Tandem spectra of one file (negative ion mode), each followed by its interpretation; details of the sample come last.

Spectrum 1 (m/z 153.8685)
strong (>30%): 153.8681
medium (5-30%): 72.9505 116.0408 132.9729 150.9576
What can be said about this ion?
Reads as inorganic or metal-containing ion. Estimated probability 0.65. Retention time: 1.5 min. Energy setting: 35.

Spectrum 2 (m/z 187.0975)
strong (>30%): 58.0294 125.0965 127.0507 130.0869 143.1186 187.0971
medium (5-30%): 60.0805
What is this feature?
The ion is C9H15O4-. Much of the strong signal is not assigned to this ion. The spectrum may be mixed. Retention time: 2.9 min. Energy setting: 35.

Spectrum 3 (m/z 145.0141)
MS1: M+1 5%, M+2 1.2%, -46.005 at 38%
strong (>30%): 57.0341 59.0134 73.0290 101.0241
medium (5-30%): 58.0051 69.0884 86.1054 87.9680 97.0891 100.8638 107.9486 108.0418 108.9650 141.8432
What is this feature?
The ion is C5H5O5-. This scan alone may not settle the call. Estimated probability 0.97. Retention time: 2.9 min. Energy setting: 35.
Peaks:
- m/z 101.0241 C4H5O3- (loss of CO2)
- m/z 73.0290 C3H5O2- (loss of C2O3)
- m/z 59.0134 C2H3O2- (loss of C3H2O3)
- m/z 57.0341 C3H5O- (loss of C2O4)

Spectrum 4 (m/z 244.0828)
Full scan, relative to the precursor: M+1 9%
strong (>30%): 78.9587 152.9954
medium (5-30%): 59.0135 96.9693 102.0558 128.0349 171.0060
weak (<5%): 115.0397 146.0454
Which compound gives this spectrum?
Unassigned. Retention time: 3.6 min. Energy setting: 35.

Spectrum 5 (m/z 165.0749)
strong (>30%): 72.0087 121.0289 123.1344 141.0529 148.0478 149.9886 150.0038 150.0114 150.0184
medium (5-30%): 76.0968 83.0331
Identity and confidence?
Tentative composition C9H10NO2-. The selected precursor is its M+1 isotope peak. Retention time: 3.7 min. Energy setting: 35.

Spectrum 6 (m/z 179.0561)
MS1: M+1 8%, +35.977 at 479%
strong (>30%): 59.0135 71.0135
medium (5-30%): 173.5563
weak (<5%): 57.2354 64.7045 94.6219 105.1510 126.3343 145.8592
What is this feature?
The ion is C6H11O6-. May be an in-source fragment. Estimated probability 1.00. Retention time: 4.8 min. Energy setting: 35.
Peaks:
- m/z 71.0135 C3H3O2-
- m/z 59.0135 C2H3O2-

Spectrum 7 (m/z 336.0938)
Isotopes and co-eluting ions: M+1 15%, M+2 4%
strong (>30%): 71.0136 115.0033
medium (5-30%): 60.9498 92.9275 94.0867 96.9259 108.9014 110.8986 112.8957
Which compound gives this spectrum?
Ranked ion formulas (unconfirmed): C12H18NO10-, score 0.60. If right, neutral C12H19NO10, [M-H]-. Assuming C12H18NO10-: fragments: 115.0033 C4H3O4-, 71.0136 C3H3O2-. Retention time: 5.2 min. Energy setting: 35.

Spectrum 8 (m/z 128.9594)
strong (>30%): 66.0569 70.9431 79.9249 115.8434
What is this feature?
Reads as inorganic or metal-containing ion. Estimated probability 0.65. The spectrum may be mixed. Retention time: 5.3 min. Energy setting: 35.

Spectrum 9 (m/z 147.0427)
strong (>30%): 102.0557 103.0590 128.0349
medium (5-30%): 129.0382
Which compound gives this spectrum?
Unknown. The spectrum may be mixed. Retention time: 6.0 min. Energy setting: 35.

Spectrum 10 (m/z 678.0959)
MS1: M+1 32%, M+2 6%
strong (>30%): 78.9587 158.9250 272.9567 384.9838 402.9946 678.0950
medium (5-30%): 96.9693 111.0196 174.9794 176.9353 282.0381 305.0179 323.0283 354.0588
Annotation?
The ion is C20H30N3O19P2-. Likely class: Pyrimidine nucleotides. Estimated probability 1.00. Retention time: 6.0 min. Energy setting: 35.
Peaks:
- m/z 678.0950 C20H30N3O19P2- (precursor)
- m/z 354.0588 C11H17NO10P-
- m/z 282.0381 C8H13NO8P-
- m/z 174.9794 C5H4O5P-
- m/z 111.0196 C4H3N2O2-
- m/z 96.9693 H2O4P-
- m/z 78.9587 O3P-

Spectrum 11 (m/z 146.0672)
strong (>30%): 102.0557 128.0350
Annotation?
No annotation. The spectrum may be mixed. Retention time: 6.0 min. Energy setting: 35.

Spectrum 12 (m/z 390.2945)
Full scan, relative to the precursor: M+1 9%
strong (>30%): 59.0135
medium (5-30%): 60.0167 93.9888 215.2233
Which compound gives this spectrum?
The ion is C21H41O6-. The selected precursor is its M+1 isotope peak. Estimated probability 0.95. Retention time: 8.0 min. Energy setting: 35.

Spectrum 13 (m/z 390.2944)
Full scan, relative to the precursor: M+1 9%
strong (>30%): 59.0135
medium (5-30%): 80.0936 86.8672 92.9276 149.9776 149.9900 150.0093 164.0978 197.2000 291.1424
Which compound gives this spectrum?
The ion is C21H41O6-. The selected precursor is its M+1 isotope peak. Estimated probability 0.94. Retention time: 8.4 min. Energy setting: 35.

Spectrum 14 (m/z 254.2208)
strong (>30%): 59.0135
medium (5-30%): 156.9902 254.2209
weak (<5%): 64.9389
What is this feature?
Tentative composition C16H29O2-. The selected precursor is its M+1 isotope peak. Estimated probability 0.84. The spectrum may be mixed. Retention time: 15.5 min. Energy setting: 35.

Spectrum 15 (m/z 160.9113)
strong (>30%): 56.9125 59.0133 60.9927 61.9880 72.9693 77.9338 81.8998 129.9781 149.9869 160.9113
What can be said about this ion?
Reads as inorganic or metal-containing ion. Estimated probability 0.65. Retention time: 19.4 min. Energy setting: 35.

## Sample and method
Species: Vibrio cholerae
Mass spectrometer: Thermo Fusion Orbitrap
Method: hilic neg
Material: bacterial cells
Strain: N16961 background
Run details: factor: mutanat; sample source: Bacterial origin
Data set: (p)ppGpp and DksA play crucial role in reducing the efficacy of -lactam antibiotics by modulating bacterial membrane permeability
